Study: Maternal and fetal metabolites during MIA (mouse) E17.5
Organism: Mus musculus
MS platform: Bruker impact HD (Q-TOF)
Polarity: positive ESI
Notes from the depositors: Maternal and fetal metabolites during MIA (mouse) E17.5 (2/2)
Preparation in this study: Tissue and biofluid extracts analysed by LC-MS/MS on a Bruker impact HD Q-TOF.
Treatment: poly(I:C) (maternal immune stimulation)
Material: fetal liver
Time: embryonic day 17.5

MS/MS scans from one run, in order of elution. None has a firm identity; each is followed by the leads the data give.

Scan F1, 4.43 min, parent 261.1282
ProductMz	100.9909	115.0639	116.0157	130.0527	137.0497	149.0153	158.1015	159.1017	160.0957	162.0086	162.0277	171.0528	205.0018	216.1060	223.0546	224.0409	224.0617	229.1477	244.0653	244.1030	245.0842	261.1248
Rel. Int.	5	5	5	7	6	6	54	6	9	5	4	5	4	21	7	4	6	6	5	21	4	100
Losses from the precursor: CH3NO to 216.1060. Best ion formula, uncertain: C11H21N2O3S+. A better scan would help confirm this.

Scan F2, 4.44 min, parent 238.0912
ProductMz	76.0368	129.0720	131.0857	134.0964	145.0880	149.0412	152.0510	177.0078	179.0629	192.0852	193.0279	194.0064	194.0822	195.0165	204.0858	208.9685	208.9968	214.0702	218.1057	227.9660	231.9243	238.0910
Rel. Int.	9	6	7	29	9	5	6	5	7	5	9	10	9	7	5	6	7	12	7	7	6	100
Losses from the precursor: CH2O2 to 192.0852, C6H10O5 to 76.0368. Fragments with one fitting formula: 134.0964 C9H12N+, 131.0857 C10H11+. No confident formula. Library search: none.

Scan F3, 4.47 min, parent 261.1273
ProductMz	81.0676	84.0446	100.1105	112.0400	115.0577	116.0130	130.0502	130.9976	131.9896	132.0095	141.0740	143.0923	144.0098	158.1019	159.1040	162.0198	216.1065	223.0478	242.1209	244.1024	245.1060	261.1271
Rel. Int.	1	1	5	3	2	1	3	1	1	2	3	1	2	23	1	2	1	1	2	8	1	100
Fragments: 141.0740 C8H13S+, 130.0502 C5H8NO3+, 115.0577 C6H11S+, 112.0400 C5H6NO2+. Best ion formula, uncertain: C11H21N2O3S+.
